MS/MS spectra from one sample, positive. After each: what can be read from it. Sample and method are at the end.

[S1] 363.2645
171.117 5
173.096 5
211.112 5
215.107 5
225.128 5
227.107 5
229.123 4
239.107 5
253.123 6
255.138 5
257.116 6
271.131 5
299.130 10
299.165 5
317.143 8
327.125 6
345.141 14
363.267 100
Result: Likely calcium adduct ion: CaC15H39N4O3+. Confidence 0.60. Observed at 4.1 min.

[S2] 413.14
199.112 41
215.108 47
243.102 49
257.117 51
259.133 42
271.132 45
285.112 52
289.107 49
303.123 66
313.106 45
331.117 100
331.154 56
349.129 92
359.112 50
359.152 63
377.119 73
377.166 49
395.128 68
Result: Likely calcium adduct ion: CaC14H31NO8S+. A better scan would help confirm this. Confidence 0.84. Observed at 4.2 min.

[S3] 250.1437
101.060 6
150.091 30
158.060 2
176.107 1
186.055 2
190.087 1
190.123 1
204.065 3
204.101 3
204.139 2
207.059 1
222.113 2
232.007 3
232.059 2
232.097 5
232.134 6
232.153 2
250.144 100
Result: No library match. No formula scored well. Small ions: 150.091 C9H12NO+, 101.060 C5H9O2+. Observed at 3.9 min.

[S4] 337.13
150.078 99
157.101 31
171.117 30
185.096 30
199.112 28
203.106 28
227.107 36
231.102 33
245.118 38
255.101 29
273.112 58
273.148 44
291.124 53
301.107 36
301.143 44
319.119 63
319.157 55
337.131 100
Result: Likely calcium adduct ion: CaC14H26O5Na+. Confidence 0.58. Observed at 4.3 min.

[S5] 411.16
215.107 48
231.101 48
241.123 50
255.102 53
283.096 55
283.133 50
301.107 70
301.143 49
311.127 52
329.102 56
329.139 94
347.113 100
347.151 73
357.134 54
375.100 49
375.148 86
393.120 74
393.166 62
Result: Likely calcium adduct ion: CaC15H33NO7S+. Confidence 0.65. Observed at 3.9 min.

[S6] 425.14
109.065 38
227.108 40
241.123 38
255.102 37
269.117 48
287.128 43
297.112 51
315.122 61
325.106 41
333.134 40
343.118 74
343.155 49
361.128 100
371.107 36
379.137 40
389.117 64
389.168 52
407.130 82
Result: Likely calcium adduct ion: CaC15H31NO8S+. A better scan would help confirm this. Confidence 0.69. Observed at 4.2 min.

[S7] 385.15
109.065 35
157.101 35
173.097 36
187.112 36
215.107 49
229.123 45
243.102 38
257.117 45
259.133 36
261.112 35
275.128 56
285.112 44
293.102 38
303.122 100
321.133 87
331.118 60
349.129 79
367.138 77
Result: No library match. No formula scored well. Small ions: 109.065 C7H9O+. Observed at 4.3 min.

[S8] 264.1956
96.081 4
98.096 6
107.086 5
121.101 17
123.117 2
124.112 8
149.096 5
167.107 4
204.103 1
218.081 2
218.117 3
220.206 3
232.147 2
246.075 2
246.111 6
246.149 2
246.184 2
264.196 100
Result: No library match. No formula scored well. Small ions: 149.096 C10H13O+, 124.112 C8H14N+, 121.101 C9H13+, 107.086 C8H11+, 98.096 C6H12N+. Observed at 4.0 min.

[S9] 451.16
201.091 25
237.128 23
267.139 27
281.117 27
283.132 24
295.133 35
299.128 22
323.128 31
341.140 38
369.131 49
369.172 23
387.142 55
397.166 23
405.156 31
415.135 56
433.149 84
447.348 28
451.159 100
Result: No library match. No formula scored well. Observed at 4.3 min.

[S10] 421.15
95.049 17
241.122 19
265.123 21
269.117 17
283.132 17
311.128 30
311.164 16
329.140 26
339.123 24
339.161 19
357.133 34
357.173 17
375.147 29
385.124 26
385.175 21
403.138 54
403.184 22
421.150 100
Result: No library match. No formula scored well. Small ions: 95.049 C6H7O+. Observed at 4.1 min.

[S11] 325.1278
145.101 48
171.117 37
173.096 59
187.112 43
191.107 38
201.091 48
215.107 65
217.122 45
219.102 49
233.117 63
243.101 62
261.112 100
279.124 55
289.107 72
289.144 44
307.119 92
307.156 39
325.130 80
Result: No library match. No formula scored well. Small ions: 171.117 C13H15+. Observed at 4.3 min.

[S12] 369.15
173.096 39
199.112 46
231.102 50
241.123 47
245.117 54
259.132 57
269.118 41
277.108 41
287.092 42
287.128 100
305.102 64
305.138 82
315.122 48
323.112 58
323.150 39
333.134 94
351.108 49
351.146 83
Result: Likely calcium adduct ion: CaC13H31NO6S+. Confidence 0.67. Observed at 4.1 min.

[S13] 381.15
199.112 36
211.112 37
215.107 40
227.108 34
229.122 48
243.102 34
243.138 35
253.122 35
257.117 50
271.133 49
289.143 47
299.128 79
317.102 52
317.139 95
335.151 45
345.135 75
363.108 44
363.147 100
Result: Likely calcium adduct ion: CaC14H31NO6S+. Confidence 0.53. Observed at 4.2 min.

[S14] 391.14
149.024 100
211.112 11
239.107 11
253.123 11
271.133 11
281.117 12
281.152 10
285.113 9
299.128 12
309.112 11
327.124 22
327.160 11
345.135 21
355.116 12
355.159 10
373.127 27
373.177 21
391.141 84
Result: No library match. No formula scored well. Observed at 4.1 min.

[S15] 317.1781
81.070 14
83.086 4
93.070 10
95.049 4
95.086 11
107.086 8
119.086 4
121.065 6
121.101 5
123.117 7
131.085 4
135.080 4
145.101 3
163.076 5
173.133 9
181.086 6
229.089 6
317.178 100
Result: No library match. No formula scored well. Small ions: 173.133 C13H17+, 107.086 C8H11+, 95.086 C7H11+, 93.070 C7H9+, 81.070 C6H9+. Observed at 4.4 min.

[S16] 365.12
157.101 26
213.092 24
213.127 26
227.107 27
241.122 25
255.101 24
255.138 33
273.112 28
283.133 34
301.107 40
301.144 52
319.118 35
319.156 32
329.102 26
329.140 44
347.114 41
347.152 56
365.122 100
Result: Likely calcium adduct ion: CaC16H25N2O3S+. Confidence 0.71. Observed at 4.4 min.

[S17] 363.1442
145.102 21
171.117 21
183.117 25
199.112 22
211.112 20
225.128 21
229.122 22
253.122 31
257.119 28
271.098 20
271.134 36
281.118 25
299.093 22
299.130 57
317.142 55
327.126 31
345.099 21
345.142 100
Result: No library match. No formula scored well. Small ions: 171.117 C13H15+. Observed at 4.1 min.

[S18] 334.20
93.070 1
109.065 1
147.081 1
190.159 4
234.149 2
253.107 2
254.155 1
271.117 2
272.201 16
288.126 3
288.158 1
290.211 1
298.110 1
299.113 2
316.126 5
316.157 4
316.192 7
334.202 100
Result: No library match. No formula scored well. Small ions: 109.065 C7H9O+, 93.070 C7H9+. Observed at 4.1 min.

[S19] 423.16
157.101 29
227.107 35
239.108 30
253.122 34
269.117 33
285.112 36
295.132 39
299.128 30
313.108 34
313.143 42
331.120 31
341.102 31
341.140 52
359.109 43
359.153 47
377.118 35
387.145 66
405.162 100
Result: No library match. No formula scored well. Observed at 4.1 min.

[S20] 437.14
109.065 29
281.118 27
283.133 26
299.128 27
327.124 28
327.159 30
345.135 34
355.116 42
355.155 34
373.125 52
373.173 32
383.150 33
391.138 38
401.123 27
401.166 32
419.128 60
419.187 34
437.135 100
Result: Likely metal adduct ion. Confidence 0.80. Observed at 4.2 min.

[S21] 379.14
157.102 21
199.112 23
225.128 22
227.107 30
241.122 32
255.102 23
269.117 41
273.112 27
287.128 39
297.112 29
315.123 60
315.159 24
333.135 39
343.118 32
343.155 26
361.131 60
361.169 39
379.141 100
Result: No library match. No formula scored well. Observed at 4.1 min.

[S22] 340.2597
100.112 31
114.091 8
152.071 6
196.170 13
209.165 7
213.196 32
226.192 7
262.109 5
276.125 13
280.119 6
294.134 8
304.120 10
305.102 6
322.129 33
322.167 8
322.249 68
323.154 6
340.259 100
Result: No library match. No formula scored well. Small ions: 152.071 C8H10NO2+, 114.091 C6H12NO+, 100.112 C6H14N+. Observed at 3.9 min.

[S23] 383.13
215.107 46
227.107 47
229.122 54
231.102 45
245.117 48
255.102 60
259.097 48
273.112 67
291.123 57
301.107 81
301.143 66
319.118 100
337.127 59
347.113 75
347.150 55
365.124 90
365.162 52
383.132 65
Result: Likely calcium adduct ion: CaC18H28O4Cl+. Confidence 0.62. Observed at 4.2 min.

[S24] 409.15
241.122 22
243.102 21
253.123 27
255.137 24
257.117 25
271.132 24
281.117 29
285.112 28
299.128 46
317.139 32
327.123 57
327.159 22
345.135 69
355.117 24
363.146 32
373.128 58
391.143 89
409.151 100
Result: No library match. No formula scored well. Observed at 4.0 min.

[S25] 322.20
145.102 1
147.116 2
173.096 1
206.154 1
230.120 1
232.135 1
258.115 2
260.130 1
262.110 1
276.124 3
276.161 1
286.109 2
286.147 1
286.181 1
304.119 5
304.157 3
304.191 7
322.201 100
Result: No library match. No formula scored well. Observed at 4.0 min.

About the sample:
Source given for the study: environmental samples
Instrument: Q Exactive
Study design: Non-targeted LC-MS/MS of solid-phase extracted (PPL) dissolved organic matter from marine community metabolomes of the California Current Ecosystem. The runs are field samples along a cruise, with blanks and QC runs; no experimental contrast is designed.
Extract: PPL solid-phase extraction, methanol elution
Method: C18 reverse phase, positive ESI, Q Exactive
Material: seawater dissolved organic matter
Latitude and longitude as deposited: 34.85 N, 121.50 W
Data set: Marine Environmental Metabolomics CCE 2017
